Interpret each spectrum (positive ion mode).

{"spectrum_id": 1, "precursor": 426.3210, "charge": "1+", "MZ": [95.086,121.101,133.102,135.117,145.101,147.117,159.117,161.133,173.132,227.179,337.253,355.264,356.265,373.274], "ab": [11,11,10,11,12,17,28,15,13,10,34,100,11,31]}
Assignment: [M+NH4]+ of C24H40O5, probably Muricholic acid, CC(CCC(=O)O)C1CCC2C3C(O)C(O)C4CC(O)CCC4(C)C3CCC12C. Estimated probability 0.73. RT 4.5 min.
Fragment ions: 373.274 C24H37O3+ (loss of 2 H2O + NH3); 355.264 C24H35O2+ (loss of H9NO3); 337.253 C24H33O+ (loss of H11NO4); 227.179 C17H23+; 173.132 C13H17+; 161.133 C12H17+; 159.117 C12H15+; 147.117 C11H15+; 145.101 C11H13+; 135.117 C10H15+; 133.102 C10H13+; 121.101 C9H13+; 95.086 C7H11+
Candidates for C24H40O5 [M+NH4]+, with the chance of each: 0.73 Muricholic acid, CC(CCC(=O)O)C1CCC2C3C(O)C(O)C4CC(O)CCC4(C)C3CCC12C; 0.05 CC(CCC(=O)O)C1CCC2C3C(O)CC4CC(O)CCC4(C)C3C(O)CC12C; 0.22 something else

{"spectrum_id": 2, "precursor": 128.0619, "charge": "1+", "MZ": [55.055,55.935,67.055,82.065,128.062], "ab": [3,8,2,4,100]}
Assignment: Reads as inorganic or metal-containing ion. A better scan would help confirm this. Estimated probability 0.78. RT 4.3 min.

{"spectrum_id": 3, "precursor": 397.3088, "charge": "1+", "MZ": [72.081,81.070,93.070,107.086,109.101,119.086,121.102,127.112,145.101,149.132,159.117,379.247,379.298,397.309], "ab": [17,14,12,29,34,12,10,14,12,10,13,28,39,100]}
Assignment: The ion is C27H41O2+. Estimated probability 1.00. RT 4.2 min.
Fragment ions: 397.309 C27H41O2+ (precursor); 159.117 C12H15+; 149.132 C11H17+; 145.101 C11H13+; 127.112 C8H15O+; 121.102 C9H13+; 119.086 C9H11+; 109.101 C8H13+; 107.086 C8H11+; 93.070 C7H9+; 81.070 C6H9+
Candidates, with the chance of each: 0.07 Calcitetrol, C=C1C(=CC=C2CCCC3(C)C2CCC3C(C)CCC(O)C(C)(C)O)CC(O)CC1O as [M+H-2H2O]+; 0.03 delta7-Dafachronic acid, CC(CCCC(C)C1CCC2C3=CCC4CC(=O)CCC4(C)C3CCC21C)C(=O)O as [M+H-H2O]+; 0.90 something else

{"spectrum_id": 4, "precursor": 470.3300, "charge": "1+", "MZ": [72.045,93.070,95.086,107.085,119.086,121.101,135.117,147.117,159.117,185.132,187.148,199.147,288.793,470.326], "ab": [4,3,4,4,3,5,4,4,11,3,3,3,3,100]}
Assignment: Low-mass fragments fit 159.117 C12H15+, 147.117 C11H15+, 135.117 C10H15+, 121.101 C9H13+, 119.086 C9H11+, 107.085 C8H11+, 95.086 C7H11+, 93.070 C7H9+, 72.045 C3H6NO+. Candidate ion formulas, none certain: C22H48NO9+, score 0.11. RT 4.4 min.

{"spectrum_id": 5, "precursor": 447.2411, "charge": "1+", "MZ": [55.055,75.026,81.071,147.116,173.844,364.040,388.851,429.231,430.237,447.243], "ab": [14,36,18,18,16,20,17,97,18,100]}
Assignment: Neutral losses: H2O to 429.231. Low-mass fragments fit 147.116 C11H15+, 81.071 C6H9+, 55.055 C4H7+. Candidate ion formulas, none certain: C22H39O7S+, score 0.09. RT 4.6 min.

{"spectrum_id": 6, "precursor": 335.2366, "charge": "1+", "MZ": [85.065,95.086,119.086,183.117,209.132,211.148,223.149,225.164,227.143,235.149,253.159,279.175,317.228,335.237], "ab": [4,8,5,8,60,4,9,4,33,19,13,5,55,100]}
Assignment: Best ion formula, uncertain: C24H31O+. Estimated probability 0.85. RT 4.6 min.
Fragment ions: 335.237 C24H31O+ (precursor); 279.175 C20H23O+ (loss of C4H8); 253.159 C18H21O+ (loss of C6H10); 235.149 C18H19+; 227.143 C16H19O+; 225.164 C17H21+; 223.149 C17H19+; 211.148 C16H19+; 209.132 C16H17+; 183.117 C14H15+; 119.086 C9H11+; 95.086 C7H11+; 85.065 C5H9O+

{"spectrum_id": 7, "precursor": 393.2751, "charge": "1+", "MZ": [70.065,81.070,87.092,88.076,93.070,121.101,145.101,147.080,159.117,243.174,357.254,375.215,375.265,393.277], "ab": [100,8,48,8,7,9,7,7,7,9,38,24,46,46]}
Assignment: Best ion formula, uncertain: C22H37N2O4+. A better scan would help confirm this. Estimated probability 0.72. RT 4.2 min.
Fragment ions: 393.277 C22H37N2O4+ (precursor); 375.265 C22H35N2O3+ (loss of H2O); 357.254 C22H33N2O2+ (loss of 2 H2O); 243.174 C17H23O+; 159.117 C12H15+; 147.080 C10H11O+; 145.101 C11H13+; 121.101 C9H13+; 93.070 C7H9+; 88.076 C4H10NO+; 87.092 C4H11N2+; 81.070 C6H9+; 70.065 C4H8N+

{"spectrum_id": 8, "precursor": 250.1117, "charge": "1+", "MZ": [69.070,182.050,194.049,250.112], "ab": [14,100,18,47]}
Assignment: Tentatively N-(3-methylbut-2-enyl)-2-methylsulfanyl-7H-purin-6-amine, CSc1nc(NCC=C(C)C)c2[nH]cnc2n1 (C11H15N5S, [M+H]+). Estimated probability 0.62. RT 4.2 min.
Fragment ions: 250.112 C11H16N5S+ (precursor); 194.049 C7H8N5S+ (loss of C4H8); 182.050 C6H8N5S+ (loss of C5H8); 69.070 C5H9+
Candidates for C11H15N5S [M+H]+, with the chance of each: 0.62 N-(3-methylbut-2-enyl)-2-methylsulfanyl-7H-purin-6-amine, CSc1nc(NCC=C(C)C)c2[nH]cnc2n1; 0.38 something else

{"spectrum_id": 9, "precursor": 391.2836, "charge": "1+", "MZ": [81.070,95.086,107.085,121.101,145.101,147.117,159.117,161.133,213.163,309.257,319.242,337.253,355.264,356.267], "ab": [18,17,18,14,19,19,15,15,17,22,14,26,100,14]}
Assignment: Likely formula C24H38O4 ([M+H]+, ion C24H39O4+). Estimated probability 0.90. RT 4.3 min.
Fragment ions: 355.264 C24H35O2+ (loss of 2 H2O); 337.253 C24H33O+ (loss of 3 H2O); 319.242 C24H31+ (loss of H8O4); 309.257 C23H33+ (loss of CH6O4); 213.163 C16H21+; 161.133 C12H17+; 159.117 C12H15+; 147.117 C11H15+; 145.101 C11H13+; 121.101 C9H13+; 107.085 C8H11+; 95.086 C7H11+; 81.070 C6H9+
Candidates for C24H38O4 [M+H]+, with the chance of each: 0.30 Apocholic acid, CC(CCC(=O)O)C1CCC2=C3CCC4CC(O)CCC4(C)C3CC(O)C21C; 0.08 CC(CCC(=O)O)C1CCC2C3CCC4CCCCC4(C)C3C(=O)C(O)C12C; 0.06 3beta-Hydroxy-11-oxo-5beta-cholan-24-oic Acid, CC(CCC(=O)O)C1CCC2C3CCC4CC(O)CCC4(C)C3C(=O)CC12C; 0.04 3a,7k-chenodeoxy-cholic-acid, CC(CCC(=O)O)C1CCC2C3C(=O)CC4CC(O)CCC4(C)C3CCC12C; 0.52 something else

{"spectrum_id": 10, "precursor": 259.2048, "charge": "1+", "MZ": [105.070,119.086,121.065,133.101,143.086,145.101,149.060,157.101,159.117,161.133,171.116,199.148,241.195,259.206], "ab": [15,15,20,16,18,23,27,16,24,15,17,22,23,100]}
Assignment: The ion is C18H27O+. Estimated probability 1.00. RT 4.4 min.
Fragment ions: 259.206 C18H27O+ (precursor); 241.195 C18H25+ (loss of H2O); 199.148 C15H19+ (loss of C3H8O); 171.116 C13H15+ (loss of C5H12O); 161.133 C12H17+ (loss of C6H10O); 159.117 C12H15+; 157.101 C12H13+; 145.101 C11H13+; 143.086 C11H11+; 133.101 C10H13+; 121.065 C8H9O+; 119.086 C9H11+; 105.070 C8H9+

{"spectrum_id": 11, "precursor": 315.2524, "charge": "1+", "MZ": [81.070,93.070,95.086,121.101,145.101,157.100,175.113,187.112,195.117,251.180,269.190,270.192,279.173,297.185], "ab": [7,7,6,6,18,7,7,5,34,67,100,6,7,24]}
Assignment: The ion is C18H35O4+. This ion alone may not settle the call. Some main peaks are unassigned, so the spectrum may be mixed. RT 4.4 min.

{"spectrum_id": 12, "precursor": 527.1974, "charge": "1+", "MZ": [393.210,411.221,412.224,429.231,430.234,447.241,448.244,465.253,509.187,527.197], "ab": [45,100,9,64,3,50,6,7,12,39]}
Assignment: Neutral losses: H2O to 509.187, SO3 to 447.241. Candidate ion formulas, none certain: C25H36ClN2O6S+, score 0.08. RT 4.3 min.

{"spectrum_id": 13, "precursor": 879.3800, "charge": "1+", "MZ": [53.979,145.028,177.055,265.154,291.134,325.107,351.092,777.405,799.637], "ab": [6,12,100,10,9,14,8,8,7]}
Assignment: Likely formula C48H54N4O12 ([M+H]+, ion C48H55N4O12+). A better scan would help confirm this. Estimated probability 0.82. RT 4.4 min.
Fragment ions: 325.107 C19H17O5+; 291.134 C15H19N2O4+; 265.154 C14H21N2O3+; 177.055 C10H9O3+; 145.028 C9H5O2+

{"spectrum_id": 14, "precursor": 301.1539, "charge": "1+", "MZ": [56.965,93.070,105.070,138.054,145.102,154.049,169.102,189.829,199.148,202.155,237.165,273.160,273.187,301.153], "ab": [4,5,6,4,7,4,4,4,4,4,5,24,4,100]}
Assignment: Best ion formula, uncertain: C17H21N2O3+. Estimated probability 0.56. RT 4.4 min.
Fragment ions: 301.153 C17H21N2O3+ (precursor); 273.160 C16H21N2O2+ (loss of CO); 199.148 C15H19+; 169.102 C13H13+; 154.049 C7H8NO3+; 145.102 C11H13+; 138.054 C7H8NO2+; 105.070 C8H9+; 93.070 C7H9+

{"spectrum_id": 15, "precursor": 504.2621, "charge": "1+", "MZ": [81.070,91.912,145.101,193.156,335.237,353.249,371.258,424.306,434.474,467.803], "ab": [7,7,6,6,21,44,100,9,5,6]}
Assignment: Likely formula C24H38O8S ([M+NH4]+, ion C24H42NO8S+). RT 4.2 min.

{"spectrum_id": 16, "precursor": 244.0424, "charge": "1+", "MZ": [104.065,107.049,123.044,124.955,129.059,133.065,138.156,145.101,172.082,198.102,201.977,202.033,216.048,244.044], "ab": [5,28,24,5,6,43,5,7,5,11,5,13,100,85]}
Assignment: Best ion formula, uncertain: C13H10NO2S+. Estimated probability 0.78. RT 4.2 min.
Fragment ions: 244.044 C13H10NO2S+ (precursor); 216.048 C12H10NOS+ (loss of CO); 202.033 C11H8NOS+ (loss of C2H2O); 123.044 C7H7O2+; 107.049 C7H7O+

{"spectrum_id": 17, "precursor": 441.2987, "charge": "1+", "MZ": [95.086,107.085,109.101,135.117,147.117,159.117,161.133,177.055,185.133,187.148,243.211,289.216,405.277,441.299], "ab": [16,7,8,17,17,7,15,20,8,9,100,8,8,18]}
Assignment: Best ion formula, uncertain: C28H41O4+. Estimated probability 0.86. RT 4.1 min.
Fragment ions: 441.299 C28H41O4+ (precursor); 289.216 C19H29O2+; 243.211 C18H27+; 187.148 C14H19+; 185.133 C14H17+; 177.055 C10H9O3+; 161.133 C12H17+; 159.117 C12H15+; 147.117 C11H15+; 135.117 C10H15+; 109.101 C8H13+; 107.085 C8H11+; 95.086 C7H11+

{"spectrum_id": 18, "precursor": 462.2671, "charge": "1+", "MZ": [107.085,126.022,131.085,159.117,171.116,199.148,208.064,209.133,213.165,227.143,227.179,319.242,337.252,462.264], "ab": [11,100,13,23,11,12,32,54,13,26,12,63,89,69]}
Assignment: Candidate ion formulas, none certain: C26H40NO4S+, score 0.89. Top candidate: [M+H]+ of C26H39NO4S. Assuming C26H40NO4S+: fragments: 337.252 C24H33O+, 319.242 C24H31+, 227.179 C17H23+, 227.143 C16H19O+, 213.165 C16H21+, 209.133 C16H17+, 208.064 C7H14NO4S+, 199.148 C15H19+, 171.116 C13H15+, 159.117 C12H15+, 131.085 C10H11+, 126.022 C2H8NO3S+, 107.085 C8H11+. RT 4.6 min.

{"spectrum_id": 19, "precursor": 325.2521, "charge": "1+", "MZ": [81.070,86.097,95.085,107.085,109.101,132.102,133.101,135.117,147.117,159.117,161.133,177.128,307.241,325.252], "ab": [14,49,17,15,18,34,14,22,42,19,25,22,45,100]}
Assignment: Neutral losses: H2O to 307.241. Low-mass fragments fit 161.133 C12H17+, 159.117 C12H15+, 147.117 C11H15+, 135.117 C10H15+, 133.101 C10H13+, 109.101 C8H13+, 107.085 C8H11+, 95.085 C7H11+, 86.097 C5H12N+, 81.070 C6H9+. Often a marker: 86.097 (leucine or isoleucine immonium); isomers are possible. RT 4.5 min.

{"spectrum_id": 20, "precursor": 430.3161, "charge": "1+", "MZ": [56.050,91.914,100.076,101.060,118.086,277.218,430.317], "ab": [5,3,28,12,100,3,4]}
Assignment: Candidate ion formulas, none certain: C23H44NO6+, score 0.79. Top candidate: [M+H]+ of C23H43NO6. Assuming C23H44NO6+: fragment formulas: 118.086 C5H12NO2+, 101.060 C5H9O2+, 100.076 C5H10NO+, 56.050 C3H6N+. RT 4.1 min.

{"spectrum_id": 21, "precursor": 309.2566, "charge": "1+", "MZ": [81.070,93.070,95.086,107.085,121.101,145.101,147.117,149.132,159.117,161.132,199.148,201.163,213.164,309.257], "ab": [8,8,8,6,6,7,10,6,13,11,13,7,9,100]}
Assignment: Low-mass fragments fit 161.132 C12H17+, 159.117 C12H15+, 149.132 C11H17+, 147.117 C11H15+, 145.101 C11H13+, 121.101 C9H13+, 107.085 C8H11+, 95.086 C7H11+, 93.070 C7H9+, 81.070 C6H9+. RT 4.5 min.

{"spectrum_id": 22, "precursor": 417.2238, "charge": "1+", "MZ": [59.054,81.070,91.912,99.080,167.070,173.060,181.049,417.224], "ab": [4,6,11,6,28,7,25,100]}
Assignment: Best ion formula, uncertain: C22H34NaO6+. A better scan would help confirm this. Estimated probability 0.80. RT 4.1 min.
Fragment ions: 417.224 C22H34NaO6+ (precursor); 181.049 C9H9O4+; 173.060 C11H9O2+; 167.070 C9H11O3+; 99.080 C6H11O+; 81.070 C6H9+

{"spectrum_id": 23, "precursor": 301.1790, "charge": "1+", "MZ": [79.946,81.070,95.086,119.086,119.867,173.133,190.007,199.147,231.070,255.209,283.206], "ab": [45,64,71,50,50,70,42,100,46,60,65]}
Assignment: Best ion formula, uncertain: C19H25O3+. Estimated probability 0.80. RT 4.1 min.
Fragment ions: 199.147 C15H19+; 173.133 C13H17+; 119.086 C9H11+; 95.086 C7H11+; 81.070 C6H9+
Candidates for C19H24O3 [M+H]+, with the chance of each: 0.11 CC12CCCC1C1CCC3C=CC(=O)C(=O)C3(C=O)C1CC2; 0.89 something else

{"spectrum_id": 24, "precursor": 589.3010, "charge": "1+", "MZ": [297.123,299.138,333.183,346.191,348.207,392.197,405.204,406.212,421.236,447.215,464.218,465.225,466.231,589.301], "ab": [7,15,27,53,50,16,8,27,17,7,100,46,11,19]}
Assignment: Likely formula C33H40N4O6 ([M+H]+, ion C33H41N4O6+). Likely class: Tetrapyrroles and derivatives. Estimated probability 0.84. RT 4.3 min.
Fragment ions: 589.301 C33H41N4O6+ (precursor); 465.225 C26H31N3O5+•; 464.218 C26H30N3O5+; 421.236 C25H31N3O3+•; 406.212 C24H28N3O3+; 392.197 C23H26N3O3+; 348.207 C22H26N3O+; 346.191 C22H24N3O+; 333.183 C21H23N3O+•; 299.138 C17H19N2O3+; 297.123 C17H17N2O3+
Candidates for C33H40N4O6 [M+H]+, with the chance of each: 0.10 CC=C1C(=CC2=NC(=Cc3[nH]c(CC4NC(=O)C(CC)=C4C)c(C)c3CCC(=O)O)C(CCC(=O)O)=C2C)NC(=O)C1C (in silico); 0.90 something else

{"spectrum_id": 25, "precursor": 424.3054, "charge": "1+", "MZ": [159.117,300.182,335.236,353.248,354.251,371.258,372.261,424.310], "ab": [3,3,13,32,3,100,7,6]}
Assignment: Likely 3-Dehydrocholic acid, CC(CCC(=O)O)C1CCC2C3C(O)CC4CC(=O)CCC4(C)C3CC(O)C12C or a close isomer (C24H38O5, [M+NH4]+). Likely class: Steroids and steroid derivatives. Estimated probability 0.88. RT 4.2 min.
Fragment ions: 424.310 C24H42NO5+ (precursor); 371.258 C24H35O3+ (loss of 2 H2O + NH3); 353.248 C24H33O2+ (loss of H9NO3); 335.236 C24H31O+ (loss of H11NO4)
Candidates for C24H38O5 [M+NH4]+, with the chance of each: 0.39 3-Dehydrocholic acid, CC(CCC(=O)O)C1CCC2C3C(O)CC4CC(=O)CCC4(C)C3CC(O)C12C; 0.61 something else

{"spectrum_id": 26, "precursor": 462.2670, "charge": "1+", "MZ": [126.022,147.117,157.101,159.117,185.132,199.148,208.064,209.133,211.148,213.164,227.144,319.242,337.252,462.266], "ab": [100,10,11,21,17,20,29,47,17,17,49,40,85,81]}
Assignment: Best ion formula, uncertain: C26H40NO4S+. Estimated probability 0.64. RT 4.1 min.
Fragment ions: 462.266 C26H40NO4S+ (precursor); 337.252 C24H33O+; 319.242 C24H31+; 227.144 C16H19O+; 213.164 C16H21+; 211.148 C16H19+; 209.133 C16H17+; 208.064 C7H14NO4S+; 199.148 C15H19+; 185.132 C14H17+; 159.117 C12H15+; 157.101 C12H13+; 147.117 C11H15+; 126.022 C2H8NO3S+

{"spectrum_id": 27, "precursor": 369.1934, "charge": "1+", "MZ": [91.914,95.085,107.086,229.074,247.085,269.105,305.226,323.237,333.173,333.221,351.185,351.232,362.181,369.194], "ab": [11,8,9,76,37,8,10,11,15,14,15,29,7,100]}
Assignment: Neutral losses: 2 H2O to 333.173. Low-mass fragments fit 107.086 C8H11+, 95.085 C7H11+. RT 4.4 min.

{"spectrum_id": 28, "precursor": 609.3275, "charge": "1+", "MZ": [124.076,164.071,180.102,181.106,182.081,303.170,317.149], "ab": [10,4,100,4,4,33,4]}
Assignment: Best ion formula, uncertain: C33H45N4O7+. Likely class: Tetrapyrroles and derivatives. Estimated probability 0.87. RT 4.2 min.
Fragment ions: 317.149 C17H21N2O4+; 303.170 C17H23N2O3+; 180.102 C10H14NO2+; 124.076 C7H10NO+

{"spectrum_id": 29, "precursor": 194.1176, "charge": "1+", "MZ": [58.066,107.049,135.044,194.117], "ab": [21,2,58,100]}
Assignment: Tentatively (4-carboxyphenyl)methyl-trimethylazanium, C[N+](C)(C)Cc1ccc(C(=O)O)cc1 (C11H16NO2, [M]+). Estimated probability 0.58. RT 4.1 min.
Fragment ions: 194.117 C11H16NO2+ (precursor); 135.044 C8H7O2+ (loss of C3H9N); 107.049 C7H7O+ (loss of C4H9NO); 58.066 C3H8N+
Candidates for C11H16NO2 [M]+, with the chance of each: 0.58 (4-carboxyphenyl)methyl-trimethylazanium, C[N+](C)(C)Cc1ccc(C(=O)O)cc1; 0.06 (3-carboxyphenyl)methyl-trimethylazanium, C[N+](C)(C)Cc1cccc(C(=O)O)c1; 0.36 something else

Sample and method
Source: Mus musculus
Instrument: Q Exactive
Preparation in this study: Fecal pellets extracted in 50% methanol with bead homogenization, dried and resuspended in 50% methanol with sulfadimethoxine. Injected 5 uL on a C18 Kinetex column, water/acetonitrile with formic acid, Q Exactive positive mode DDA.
Time: day -1
Material: feces
Latitude and longitude as deposited: 40.10 N, 107.25 W
Method: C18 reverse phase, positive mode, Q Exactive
Setting: chronic disruption of rhythms
Strain: C57BL/6N
Social defeat: SHC
Treatment: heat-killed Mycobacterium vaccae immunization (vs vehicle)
Data set: ONR Primary - Stool
